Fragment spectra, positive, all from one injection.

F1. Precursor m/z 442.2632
(147.076, 7%)(C5H11N2O3+) (169.132, 19%) (173.127, 7%) (183.150, 8%)(C10H19N2O+) (197.127, 20%) (211.143, 11%)(C11H19N2O2+) (213.123, 7%)(C10H17N2O3+) (230.111, 56%) (231.113, 7%) (232.128, 7%)(C9H18N3O4+) (244.128, 100%)(C10H18N3O4+) (245.120, 10%) (329.182, 17%) (442.263, 89%)(precursor)
ID: Best ion formula, uncertain: C20H36N5O6+. Confidence 0.65. Retention 1.8 min.

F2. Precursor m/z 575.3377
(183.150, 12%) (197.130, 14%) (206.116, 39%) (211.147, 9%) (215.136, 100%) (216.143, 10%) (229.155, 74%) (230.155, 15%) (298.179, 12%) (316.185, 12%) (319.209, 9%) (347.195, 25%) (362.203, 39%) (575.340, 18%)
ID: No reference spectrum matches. Formula: undetermined. Retention 3.3 min.

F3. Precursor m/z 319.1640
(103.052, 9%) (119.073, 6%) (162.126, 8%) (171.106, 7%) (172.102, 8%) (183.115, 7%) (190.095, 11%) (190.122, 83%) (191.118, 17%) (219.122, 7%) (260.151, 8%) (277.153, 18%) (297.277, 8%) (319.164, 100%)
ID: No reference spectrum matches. Formula: undetermined. Losses from the precursor: C2H2O to 277.153, C5H7NO3 to 190.122. Retention 5.3 min.

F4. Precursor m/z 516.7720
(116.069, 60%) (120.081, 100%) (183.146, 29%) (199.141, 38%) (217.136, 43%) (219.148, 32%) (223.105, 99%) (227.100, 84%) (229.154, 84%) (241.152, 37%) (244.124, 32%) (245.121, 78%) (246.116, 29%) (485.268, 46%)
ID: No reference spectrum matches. Formula: undetermined. By mass alone: 116.069 C5H10NO2+. Retention 3.7 min.

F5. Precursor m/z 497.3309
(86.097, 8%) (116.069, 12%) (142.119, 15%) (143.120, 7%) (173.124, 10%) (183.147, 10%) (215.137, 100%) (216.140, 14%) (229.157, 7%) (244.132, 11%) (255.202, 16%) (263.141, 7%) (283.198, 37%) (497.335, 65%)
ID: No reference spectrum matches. Formula: undetermined. By mass alone: 116.069 C5H10NO2+, 86.097 C5H12N+. Retention 3.1 min.

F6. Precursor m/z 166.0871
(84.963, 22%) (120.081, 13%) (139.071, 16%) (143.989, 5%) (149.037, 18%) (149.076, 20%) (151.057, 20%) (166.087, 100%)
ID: Best ion formula, uncertain: C9H12NO2+. A better scan would help confirm this. Retention 5.2 min.

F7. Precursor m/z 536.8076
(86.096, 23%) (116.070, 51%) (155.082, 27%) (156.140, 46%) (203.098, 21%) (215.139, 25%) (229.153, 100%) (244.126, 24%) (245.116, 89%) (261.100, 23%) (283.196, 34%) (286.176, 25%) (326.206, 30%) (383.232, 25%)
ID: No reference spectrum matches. Formula: undetermined. By mass alone: 116.070 C5H10NO2+, 86.096 C5H12N+. Retention 3.9 min.

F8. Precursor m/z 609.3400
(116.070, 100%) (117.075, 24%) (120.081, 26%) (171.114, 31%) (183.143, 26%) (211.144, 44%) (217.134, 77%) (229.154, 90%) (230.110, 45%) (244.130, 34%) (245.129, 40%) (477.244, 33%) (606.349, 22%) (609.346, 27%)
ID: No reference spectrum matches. Formula: undetermined. By mass alone: 116.070 C5H10NO2+. Retention 3.4 min.

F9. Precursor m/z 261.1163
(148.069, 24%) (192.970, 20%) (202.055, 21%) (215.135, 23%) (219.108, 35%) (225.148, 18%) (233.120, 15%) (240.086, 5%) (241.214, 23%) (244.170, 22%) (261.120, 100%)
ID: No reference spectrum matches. Formula: undetermined. Losses from the precursor: CO to 233.120, C2H2O to 219.108. Retention 5.8 min.

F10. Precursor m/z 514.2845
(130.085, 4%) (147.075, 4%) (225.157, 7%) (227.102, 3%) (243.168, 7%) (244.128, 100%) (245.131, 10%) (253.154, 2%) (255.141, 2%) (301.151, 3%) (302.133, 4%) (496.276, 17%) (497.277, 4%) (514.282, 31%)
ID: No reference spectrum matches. Formula: undetermined. Losses from the precursor: H2O to 496.276. Retention 1.9 min.

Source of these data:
Species: Staphylococcus saprophyticus
Acquired on: maXis
Preparation in this study: Cultures in Tryptic Soy Broth, freeze-thawed to lyse cells, supernatant cleaned with Phree phospholipid removal plate using methanol, dried, resuspended in methanol with internal standard; LC-MS/MS on maXis qTOF.
Medium: Tryptic Soy Broth
Material: bacterial culture supernatant extract
Setting: healthy human skin isolate
Extract: methanol
Project: Staphylococcus healthy skin isolates
